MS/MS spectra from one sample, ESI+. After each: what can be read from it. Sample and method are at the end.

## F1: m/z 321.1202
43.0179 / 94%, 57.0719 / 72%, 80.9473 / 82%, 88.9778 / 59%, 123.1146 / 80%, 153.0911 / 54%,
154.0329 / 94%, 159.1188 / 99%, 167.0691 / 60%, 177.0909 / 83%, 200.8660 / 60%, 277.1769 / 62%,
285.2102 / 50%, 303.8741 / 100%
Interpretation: Low-mass fragments fit 43.0179 C2H3O+. RT = 9.0 min

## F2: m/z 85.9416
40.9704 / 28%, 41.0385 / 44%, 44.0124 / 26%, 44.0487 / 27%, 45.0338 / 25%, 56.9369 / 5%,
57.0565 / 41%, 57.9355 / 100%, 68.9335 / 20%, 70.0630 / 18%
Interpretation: Not annotated. RT = 9.1 min

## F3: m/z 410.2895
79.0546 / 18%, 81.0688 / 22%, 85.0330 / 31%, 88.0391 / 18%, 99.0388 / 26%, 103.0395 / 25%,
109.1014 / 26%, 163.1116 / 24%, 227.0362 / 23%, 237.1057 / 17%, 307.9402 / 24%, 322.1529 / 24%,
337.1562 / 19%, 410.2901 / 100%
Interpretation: Ion formula probably C23H40NO5+. RT = 9.1 min

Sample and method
Source: Homo sapiens
Instrument: 6545 Q-TOF LC/MS
Run details: method: reversed-phase LC; dose: 5 uL injection
Data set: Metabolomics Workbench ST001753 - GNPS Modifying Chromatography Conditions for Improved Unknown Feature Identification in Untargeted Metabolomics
Keywords: GNPS
Repository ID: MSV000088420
